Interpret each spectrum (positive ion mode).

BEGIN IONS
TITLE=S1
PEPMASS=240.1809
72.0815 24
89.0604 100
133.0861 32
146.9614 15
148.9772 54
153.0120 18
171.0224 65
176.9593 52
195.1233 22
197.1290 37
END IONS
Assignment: Best ion formula, uncertain: C10H26NO5+. Some main peaks are unassigned, so the spectrum may be mixed. RT 8.4 min.

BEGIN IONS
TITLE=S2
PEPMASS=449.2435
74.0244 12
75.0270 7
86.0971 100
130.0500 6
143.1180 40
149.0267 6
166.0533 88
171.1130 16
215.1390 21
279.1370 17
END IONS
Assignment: Ion C19H37N4O6S+, likely [M+H]+ of C19H36N4O6S; structure open. Class: Polypeptides. Estimated probability 0.80. RT 8.4 min.
Fragment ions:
  74.0244 C2H4NO2+
  75.0270 C3H7S+
  86.0971 C5H12N+
  130.0500 C5H8NO3+
  143.1180 C7H15N2O+
  149.0267 C5H9O3S+
  166.0533 C5H12NO3S+
  171.1130 C8H15N2O2+
  215.1390 C10H19N2O3+
Chance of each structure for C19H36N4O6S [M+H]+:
  CC(C)CC(N)C(=O)NCC(=O)NC(CC(C)C)C(=O)NC(CCS(C)=O)C(=O)O (in silico) (0.08)
  CCC(C)C(N)C(=O)NCC(=O)NC(CC(C)C)C(=O)NC(CCS(C)=O)C(=O)O (in silico) (0.03)
  none of these (0.89)

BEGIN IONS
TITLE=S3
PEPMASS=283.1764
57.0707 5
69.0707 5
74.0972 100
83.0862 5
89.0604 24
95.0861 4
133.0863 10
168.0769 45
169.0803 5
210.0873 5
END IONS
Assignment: Formula candidates: C13H23N4O3+ 0.13. Low-mass fragments fit 168.0769 C7H10N3O2+, 133.0863 C6H13O3+, 89.0604 C4H9O2+, 74.0972 C4H12N+, 69.0707 C5H9+. Possible markers: 89.0604 (polyethylene glycol unit). RT 8.4 min.

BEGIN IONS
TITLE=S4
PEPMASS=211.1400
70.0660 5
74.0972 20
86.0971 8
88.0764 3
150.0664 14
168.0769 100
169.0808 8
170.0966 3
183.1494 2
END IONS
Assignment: No annotation. RT 8.4 min.

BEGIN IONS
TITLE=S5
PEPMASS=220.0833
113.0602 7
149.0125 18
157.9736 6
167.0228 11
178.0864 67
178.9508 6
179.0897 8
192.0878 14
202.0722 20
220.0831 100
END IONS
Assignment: Best ion formula, uncertain: C9H10N5O2+. Estimated probability 0.86. RT 8.4 min.
Fragment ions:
  178.0864 C8H10N4O+•
  192.0878 C8H10N5O+ (loss of CO)
  202.0722 C9H8N5O+ (loss of H2O)
  220.0831 precursor
Chance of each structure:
  Sepiapterin, CC(O)C(=O)C1=Nc2c([nH]c(N)nc2=O)NC1 as [M+H-H2O]+ (0.30)
  Primapterin, CC(O)C(O)c1cnc2c(=O)[nH]c(N)nc2n1 as [M+H-H2O]+ (0.07)
  2-amino-6-propanoyl-3H-pteridin-4-one, CCC(=O)c1cnc2nc(N)[nH]c(=O)c2n1 as [M+H]+ (0.07)
  2-amino-7-propanoyl-3H-pteridin-4-one, CCC(=O)c1cnc2c(=O)[nH]c(N)nc2n1 as [M+H]+ (0.05)
  none of these (0.51)

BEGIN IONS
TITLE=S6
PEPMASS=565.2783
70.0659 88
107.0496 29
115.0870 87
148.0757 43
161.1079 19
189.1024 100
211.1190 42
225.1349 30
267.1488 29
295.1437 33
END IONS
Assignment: Tentatively NC(=O)C1CCCN1C(=O)C(CNC(=O)CC1NC(Cc2ccccc2)C(=O)NC1Cc1ccc(O)cc1)NC=O or a related isomer (C29H36N6O6, [M+H]+). Class: Carboxylic acids and derivatives. Estimated probability 0.52. RT 8.4 min.
Fragment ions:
  70.0659 C4H8N+
  107.0496 C7H7O+
  115.0870 C5H11N2O+
  148.0757 C9H10NO+
  161.1079 C10H13N2+
  189.1024 C11H13N2O+
  267.1488 C15H17N5+•
Chance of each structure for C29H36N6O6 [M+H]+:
  NC(=O)C1CCCN1C(=O)C(CNC(=O)CC1NC(Cc2ccccc2)C(=O)NC1Cc1ccc(O)cc1)NC=O (0.35)
  NC(=O)C1CCCN1C(=O)C(CNC(=O)C=CC(Cc1ccc(O)cc1)NC(=O)C(N)Cc1ccccc1)NC=O (0.11)
  NCC(NC=O)C(=O)NC(Cc1ccccc1)C(=O)NC(C=CC(=O)N1CCCC1C(N)=O)Cc1ccc(O)cc1 (0.07)
  none of these (0.47)

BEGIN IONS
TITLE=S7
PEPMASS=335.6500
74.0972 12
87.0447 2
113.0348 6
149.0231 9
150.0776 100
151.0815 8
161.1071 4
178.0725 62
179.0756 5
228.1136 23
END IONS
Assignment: Low-mass fragments fit 113.0348 C4H5N2O2+, 74.0972 C4H12N+. RT 8.5 min.

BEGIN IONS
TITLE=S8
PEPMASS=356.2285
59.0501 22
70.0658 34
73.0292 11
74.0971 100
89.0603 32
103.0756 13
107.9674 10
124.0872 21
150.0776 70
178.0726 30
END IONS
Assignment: Low-mass fragments fit 124.0872 C6H10N3+, 103.0756 C5H11O2+, 89.0603 C4H9O2+, 74.0971 C4H12N+, 73.0292 C3H5O2+, 70.0658 C4H8N+. Possible markers: 89.0603 (polyethylene glycol unit), 70.0658 (proline immonium). RT 8.6 min.

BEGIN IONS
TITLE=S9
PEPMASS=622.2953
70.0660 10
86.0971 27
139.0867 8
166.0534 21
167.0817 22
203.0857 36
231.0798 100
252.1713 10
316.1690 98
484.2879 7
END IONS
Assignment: Low-mass fragments fit 86.0971 C5H12N+, 70.0660 C4H8N+. Possible markers: 86.0971 (leucine or isoleucine immonium). RT 8.6 min.

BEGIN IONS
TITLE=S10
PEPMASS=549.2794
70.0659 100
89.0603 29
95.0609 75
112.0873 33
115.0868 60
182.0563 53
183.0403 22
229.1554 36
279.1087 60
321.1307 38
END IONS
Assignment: Low-mass fragments fit 115.0868 C5H11N2O+, 112.0873 C5H10N3+, 95.0609 C5H7N2+, 89.0603 C4H9O2+, 70.0659 C4H8N+. Possible markers: 89.0603 (polyethylene glycol unit), 70.0659 (proline immonium). RT 8.6 min.

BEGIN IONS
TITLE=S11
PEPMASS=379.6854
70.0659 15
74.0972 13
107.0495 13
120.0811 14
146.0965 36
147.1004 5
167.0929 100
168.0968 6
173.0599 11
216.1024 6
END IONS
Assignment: Low-mass fragments fit 146.0965 C10H12N+, 120.0811 C8H10N+, 107.0495 C7H7O+, 74.0972 C4H12N+, 70.0659 C4H8N+. Possible markers: 70.0659 (proline immonium). RT 8.7 min.

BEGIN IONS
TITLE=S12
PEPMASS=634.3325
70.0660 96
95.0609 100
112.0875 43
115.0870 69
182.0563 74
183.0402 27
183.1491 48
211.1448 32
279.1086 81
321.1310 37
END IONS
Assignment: Low-mass fragments fit 115.0870 C5H11N2O+, 112.0875 C5H10N3+, 95.0609 C5H7N2+, 70.0660 C4H8N+. Possible markers: 70.0660 (proline immonium). RT 8.7 min.

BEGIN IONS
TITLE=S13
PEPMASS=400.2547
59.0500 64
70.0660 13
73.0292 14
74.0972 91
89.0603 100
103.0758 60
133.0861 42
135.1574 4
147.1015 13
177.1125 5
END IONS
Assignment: Best ion formula, uncertain: C17H38NO9+. Estimated probability 0.71. RT 8.7 min.
Fragment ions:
  59.0500 C3H7O+
  73.0292 C3H5O2+
  89.0603 C4H9O2+
  103.0758 C5H11O2+
  133.0861 C6H13O3+
  147.1015 C7H15O3+
  177.1125 C8H17O4+

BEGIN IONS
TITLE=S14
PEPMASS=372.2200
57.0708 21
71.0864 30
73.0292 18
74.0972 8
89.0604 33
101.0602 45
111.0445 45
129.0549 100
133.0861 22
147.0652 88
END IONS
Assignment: Formula candidates: C19H34NO4S+ 0.25. Low-mass fragments fit 133.0861 C6H13O3+, 129.0549 C6H9O3+, 111.0445 C6H7O2+, 101.0602 C5H9O2+, 89.0604 C4H9O2+, 74.0972 C4H12N+, 73.0292 C3H5O2+, 71.0864 C5H11+. Possible markers: 133.0861 (polyethylene glycol unit), 89.0604 (polyethylene glycol unit). RT 8.8 min.

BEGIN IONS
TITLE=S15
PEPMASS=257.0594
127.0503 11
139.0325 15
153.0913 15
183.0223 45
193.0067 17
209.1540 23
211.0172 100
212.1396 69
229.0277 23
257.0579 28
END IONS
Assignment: Ion C10H13N2O4S+, likely [M+H]+ of C10H12N2O4S; structure open. Estimated probability 0.82. RT 8.8 min.
Fragment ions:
  127.0503 C5H7N2O2+ (loss of C5H6O2S)
  139.0325 C6H7N2S+ (loss of C4H6O4)
  153.0913 C9H13O2+ (loss of CN2O2S)
  183.0223 C7H7N2O2S+ (loss of C3H6O2)
  193.0067 C8H5N2O2S+ (loss of C2H8O2)
  211.0172 C8H7N2O3S+ (loss of C2H6O)
  229.0277 C8H9N2O4S+ (loss of C2H4)
  257.0579 precursor
Chance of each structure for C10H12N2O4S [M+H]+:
  CCOC(=O)C1(c2csc(N)n2)COC(=O)C1 (0.11)
  CCOC(=O)C1=CSC2=NC(=O)CC(O)CN12 (in silico) (0.05)
  none of these (0.84)

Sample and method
Organism: Theonella swinhoei
Mass spectrometer: Q Exactive
This injection: strain: yellow chemotype; material: whole sponge
Study: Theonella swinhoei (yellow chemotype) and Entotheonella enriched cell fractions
